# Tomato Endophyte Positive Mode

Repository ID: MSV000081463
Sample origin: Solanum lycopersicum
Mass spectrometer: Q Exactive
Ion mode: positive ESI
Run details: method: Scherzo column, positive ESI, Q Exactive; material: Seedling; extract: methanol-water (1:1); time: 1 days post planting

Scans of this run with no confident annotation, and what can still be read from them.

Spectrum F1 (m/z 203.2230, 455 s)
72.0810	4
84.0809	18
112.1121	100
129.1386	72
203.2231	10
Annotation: C10H26N4, seen as [M+H]+; assigned to Spermine, NCCCNCCCCNCCCN. Much of the strong signal is not assigned to this ion.

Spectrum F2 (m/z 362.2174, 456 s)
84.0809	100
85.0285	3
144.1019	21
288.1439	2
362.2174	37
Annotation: Low-mass fragments fit 144.1019 C7H14NO2+, 84.0809 C5H10N+. Possible markers: 84.0809 (lysine or pipecolate immonium). Tentative formulas, best first: C17H32NO7+, score 0.88. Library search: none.

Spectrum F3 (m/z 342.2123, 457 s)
70.0655	23
73.0651	22	C4H9O+
84.0809	50
86.0967	14
89.0598	15	C4H9O2+
112.1120	63
113.1153	13
121.0649	28	C8H9O+
129.1387	37
130.1423	8
135.1015	100	C6H15O3+
180.1017	18	C10H14NO2+
196.1698	27	C12H22NO+
197.1728	14
Annotation: Ion formula probably C14H32NO8+. This spectrum alone may not be enough to confirm it.
